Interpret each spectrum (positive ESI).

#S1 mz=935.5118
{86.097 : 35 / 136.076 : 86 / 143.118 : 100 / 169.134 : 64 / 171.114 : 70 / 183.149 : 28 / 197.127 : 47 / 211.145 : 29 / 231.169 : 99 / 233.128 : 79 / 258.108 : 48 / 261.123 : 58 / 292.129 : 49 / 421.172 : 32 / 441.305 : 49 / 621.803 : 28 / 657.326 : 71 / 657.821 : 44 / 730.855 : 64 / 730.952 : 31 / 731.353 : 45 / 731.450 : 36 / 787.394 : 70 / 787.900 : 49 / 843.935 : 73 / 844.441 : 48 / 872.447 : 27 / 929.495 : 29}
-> Small ions: 86.097 C5H12N+. Commonly read as 86.097 (leucine or isoleucine immonium), though other structures fit. tR 313 s.

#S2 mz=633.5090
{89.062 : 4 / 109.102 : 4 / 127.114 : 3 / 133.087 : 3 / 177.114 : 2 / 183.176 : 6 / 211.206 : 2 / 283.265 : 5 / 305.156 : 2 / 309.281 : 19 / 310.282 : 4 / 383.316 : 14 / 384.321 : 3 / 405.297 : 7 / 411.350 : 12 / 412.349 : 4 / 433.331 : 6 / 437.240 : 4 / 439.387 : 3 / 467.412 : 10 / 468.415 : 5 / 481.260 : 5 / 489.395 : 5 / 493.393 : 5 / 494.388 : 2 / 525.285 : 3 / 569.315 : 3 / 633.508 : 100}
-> Small ions: 109.102 C8H13+. tR 481 s.

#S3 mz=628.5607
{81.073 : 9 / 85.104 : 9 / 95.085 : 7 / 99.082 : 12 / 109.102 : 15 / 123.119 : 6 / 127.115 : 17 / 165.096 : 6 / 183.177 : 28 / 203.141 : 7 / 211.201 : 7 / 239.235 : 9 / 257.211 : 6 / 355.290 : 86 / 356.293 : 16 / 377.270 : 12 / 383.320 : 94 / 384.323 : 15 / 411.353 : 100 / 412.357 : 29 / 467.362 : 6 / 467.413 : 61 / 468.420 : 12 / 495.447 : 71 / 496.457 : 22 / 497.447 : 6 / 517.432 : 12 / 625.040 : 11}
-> Small ions: 109.102 C8H13+, 95.085 C7H11+. tR 593 s.

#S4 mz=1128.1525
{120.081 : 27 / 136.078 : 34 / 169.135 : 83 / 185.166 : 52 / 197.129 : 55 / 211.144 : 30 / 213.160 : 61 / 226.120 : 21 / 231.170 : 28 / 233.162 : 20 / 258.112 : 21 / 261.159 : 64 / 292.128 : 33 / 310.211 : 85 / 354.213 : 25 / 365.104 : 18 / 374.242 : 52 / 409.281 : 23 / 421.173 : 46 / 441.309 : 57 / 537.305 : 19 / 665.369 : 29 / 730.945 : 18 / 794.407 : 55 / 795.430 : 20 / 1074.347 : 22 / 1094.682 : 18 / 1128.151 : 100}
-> Small ions: 169.135 C9H17N2O+, 120.081 C8H10N+. Commonly read as 120.081 (phenylalanine immonium), though other structures fit. tR 318 s.

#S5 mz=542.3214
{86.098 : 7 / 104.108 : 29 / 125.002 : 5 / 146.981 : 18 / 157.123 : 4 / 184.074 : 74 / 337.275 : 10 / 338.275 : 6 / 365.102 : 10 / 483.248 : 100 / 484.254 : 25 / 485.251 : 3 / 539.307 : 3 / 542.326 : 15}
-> Probably LPC 18:2, C26H50NO7P, as [M+Na]+. Estimated probability 0.81. tR 409 s.
Assigned peaks: m/z 104.108 C5H14NO+; m/z 337.275 C21H37O3+; m/z 483.248 C23H41NaO7P+; m/z 542.326 precursor

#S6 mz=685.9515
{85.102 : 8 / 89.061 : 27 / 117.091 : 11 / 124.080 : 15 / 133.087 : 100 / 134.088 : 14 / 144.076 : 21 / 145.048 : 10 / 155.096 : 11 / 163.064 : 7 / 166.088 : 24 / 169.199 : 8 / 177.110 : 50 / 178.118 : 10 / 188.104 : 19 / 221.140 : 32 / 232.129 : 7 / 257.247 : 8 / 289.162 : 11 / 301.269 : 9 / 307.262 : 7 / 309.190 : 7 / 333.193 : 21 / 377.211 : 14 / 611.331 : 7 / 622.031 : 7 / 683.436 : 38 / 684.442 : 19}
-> Small ions: 117.091 C6H13O2+. tR 457 s.

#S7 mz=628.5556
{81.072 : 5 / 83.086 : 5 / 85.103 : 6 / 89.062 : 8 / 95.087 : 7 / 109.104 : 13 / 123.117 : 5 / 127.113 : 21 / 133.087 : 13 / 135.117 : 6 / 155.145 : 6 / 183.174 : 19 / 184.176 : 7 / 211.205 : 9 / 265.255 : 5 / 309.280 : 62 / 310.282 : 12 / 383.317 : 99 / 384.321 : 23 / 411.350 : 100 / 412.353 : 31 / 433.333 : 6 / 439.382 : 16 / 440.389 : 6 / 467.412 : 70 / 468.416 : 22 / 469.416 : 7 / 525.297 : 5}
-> Small ions: 135.117 C10H15+, 83.086 C6H11+. tR 490 s.

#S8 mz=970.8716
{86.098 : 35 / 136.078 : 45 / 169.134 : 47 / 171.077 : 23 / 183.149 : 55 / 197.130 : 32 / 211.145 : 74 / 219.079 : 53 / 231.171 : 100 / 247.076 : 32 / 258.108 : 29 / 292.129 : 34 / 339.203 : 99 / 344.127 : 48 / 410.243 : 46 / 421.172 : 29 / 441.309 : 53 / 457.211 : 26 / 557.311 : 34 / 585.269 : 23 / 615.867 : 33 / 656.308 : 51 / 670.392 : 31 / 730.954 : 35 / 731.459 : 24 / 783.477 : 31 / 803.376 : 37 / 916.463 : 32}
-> Small ions: 171.077 C7H11N2O3+, 169.134 C9H17N2O+. tR 335 s.

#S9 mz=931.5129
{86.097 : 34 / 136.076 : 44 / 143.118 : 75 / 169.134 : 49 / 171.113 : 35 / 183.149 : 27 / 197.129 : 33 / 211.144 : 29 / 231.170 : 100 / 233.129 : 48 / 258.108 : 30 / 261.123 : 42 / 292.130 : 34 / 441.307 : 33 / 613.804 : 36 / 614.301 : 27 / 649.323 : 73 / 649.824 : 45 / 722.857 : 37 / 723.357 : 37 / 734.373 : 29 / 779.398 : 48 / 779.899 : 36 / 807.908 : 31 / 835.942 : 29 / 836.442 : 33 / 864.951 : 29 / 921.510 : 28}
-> Small ions: 143.118 C7H15N2O+, 136.076 C8H10NO+. Commonly read as 136.076 (tyrosine immonium), though other structures fit. tR 319 s.

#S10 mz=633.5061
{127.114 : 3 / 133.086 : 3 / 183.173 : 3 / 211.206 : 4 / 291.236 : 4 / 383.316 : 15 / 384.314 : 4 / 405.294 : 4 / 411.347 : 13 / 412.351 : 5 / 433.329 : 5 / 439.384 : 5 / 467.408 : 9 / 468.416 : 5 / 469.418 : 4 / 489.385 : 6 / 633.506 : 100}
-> Ion formula probably C37H70NaO6+. This spectrum alone may not be enough to confirm it. Estimated probability 0.73. tR 455 s.
Assigned peaks: m/z 211.206 C14H27O+; m/z 433.329 C25H46NaO4+; m/z 467.408 C27H56NaO4+; m/z 633.506 precursor

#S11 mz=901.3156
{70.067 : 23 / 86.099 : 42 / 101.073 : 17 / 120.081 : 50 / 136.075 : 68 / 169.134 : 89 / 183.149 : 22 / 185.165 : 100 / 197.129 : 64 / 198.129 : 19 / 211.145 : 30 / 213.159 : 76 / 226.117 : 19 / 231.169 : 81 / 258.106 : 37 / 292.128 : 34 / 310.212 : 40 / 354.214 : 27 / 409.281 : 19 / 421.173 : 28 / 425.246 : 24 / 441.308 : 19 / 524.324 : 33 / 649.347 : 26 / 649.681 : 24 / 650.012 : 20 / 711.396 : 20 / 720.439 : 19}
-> Small ions: 169.134 C9H17N2O+, 120.081 C8H10N+. Commonly read as 120.081 (phenylalanine immonium), though other structures fit. tR 326 s.

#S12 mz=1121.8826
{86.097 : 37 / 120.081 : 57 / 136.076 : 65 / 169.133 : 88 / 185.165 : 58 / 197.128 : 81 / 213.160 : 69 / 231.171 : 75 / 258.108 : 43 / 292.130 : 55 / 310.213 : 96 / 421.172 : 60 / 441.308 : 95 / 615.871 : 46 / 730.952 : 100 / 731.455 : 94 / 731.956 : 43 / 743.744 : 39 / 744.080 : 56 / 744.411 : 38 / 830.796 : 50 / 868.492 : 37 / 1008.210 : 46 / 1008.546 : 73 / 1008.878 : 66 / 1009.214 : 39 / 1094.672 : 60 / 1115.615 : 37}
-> Small ions: 136.076 C8H10NO+, 120.081 C8H10N+, 86.097 C5H12N+. Commonly read as 136.076 (tyrosine immonium), 120.081 (phenylalanine immonium), 86.097 (leucine or isoleucine immonium), though other structures fit. tR 316 s.

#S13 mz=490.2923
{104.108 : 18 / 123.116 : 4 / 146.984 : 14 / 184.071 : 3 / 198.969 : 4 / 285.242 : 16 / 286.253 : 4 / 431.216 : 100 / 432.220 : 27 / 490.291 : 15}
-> Tentatively the lipid LPC 14:0 (C22H46NO7P, [M+Na]+). Estimated probability 0.69. tR 385 s.
Assigned peaks: m/z 104.108 C5H14NO+; m/z 146.984 C4H4O4P+; m/z 285.242 C17H33O3+; m/z 431.216 C19H37NaO7P+; m/z 490.291 precursor

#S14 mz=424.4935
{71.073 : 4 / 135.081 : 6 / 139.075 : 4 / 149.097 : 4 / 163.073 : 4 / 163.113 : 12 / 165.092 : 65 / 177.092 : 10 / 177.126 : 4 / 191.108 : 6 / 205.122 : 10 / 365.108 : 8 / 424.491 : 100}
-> Small ions: 165.092 C10H13O2+, 135.081 C9H11O+. tR 613 s.

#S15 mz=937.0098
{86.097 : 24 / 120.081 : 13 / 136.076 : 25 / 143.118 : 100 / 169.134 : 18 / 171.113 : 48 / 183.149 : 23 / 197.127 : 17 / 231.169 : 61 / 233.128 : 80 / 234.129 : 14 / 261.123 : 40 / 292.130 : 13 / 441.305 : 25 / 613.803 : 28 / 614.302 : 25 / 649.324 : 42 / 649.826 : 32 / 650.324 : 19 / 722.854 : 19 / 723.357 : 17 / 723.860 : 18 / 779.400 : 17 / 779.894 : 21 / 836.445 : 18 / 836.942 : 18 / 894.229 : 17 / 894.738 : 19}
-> Small ions: 169.134 C9H17N2O+, 143.118 C7H15N2O+, 120.081 C8H10N+, 86.097 C5H12N+. Commonly read as 86.097 (leucine or isoleucine immonium), though other structures fit. tR 321 s.

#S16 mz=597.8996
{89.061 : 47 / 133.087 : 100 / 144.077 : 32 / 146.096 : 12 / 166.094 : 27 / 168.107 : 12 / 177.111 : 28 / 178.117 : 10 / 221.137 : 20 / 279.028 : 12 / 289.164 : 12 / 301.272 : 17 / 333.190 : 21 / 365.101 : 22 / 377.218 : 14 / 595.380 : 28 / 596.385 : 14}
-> Small ions: 144.077 C5H10N3O2+. tR 460 s.

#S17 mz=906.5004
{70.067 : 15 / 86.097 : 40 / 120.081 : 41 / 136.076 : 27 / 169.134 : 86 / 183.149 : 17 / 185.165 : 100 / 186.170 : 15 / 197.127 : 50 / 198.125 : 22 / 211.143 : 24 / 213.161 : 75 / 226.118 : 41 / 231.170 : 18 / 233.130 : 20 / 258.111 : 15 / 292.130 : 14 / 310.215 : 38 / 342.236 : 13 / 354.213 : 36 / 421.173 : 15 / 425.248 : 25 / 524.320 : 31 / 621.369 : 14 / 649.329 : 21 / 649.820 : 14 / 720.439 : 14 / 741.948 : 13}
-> Small ions: 120.081 C8H10N+, 86.097 C5H12N+. Commonly read as 120.081 (phenylalanine immonium), 86.097 (leucine or isoleucine immonium), though other structures fit. tR 319 s.

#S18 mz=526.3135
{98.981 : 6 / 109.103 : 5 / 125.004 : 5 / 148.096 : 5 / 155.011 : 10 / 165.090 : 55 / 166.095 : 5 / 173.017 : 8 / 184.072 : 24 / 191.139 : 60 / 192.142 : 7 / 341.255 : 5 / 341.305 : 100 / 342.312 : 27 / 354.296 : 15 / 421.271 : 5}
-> The ion is C24H49NO9P+. This scan alone may not settle the call. tR 450 s.

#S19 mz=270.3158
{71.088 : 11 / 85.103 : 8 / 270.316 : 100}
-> The ion is C18H40N+. This scan alone may not settle the call. tR 468 s.

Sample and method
Source given for the study: food metagenome
Mass spectrometer: maXis
This injection: extract: ethanol; method: C18 RP-UHPLC, positive mode, maXis Impact; material: Milk_cows_fluid_1_fat
Title: GFOP - Food - Plate8 normalLQ
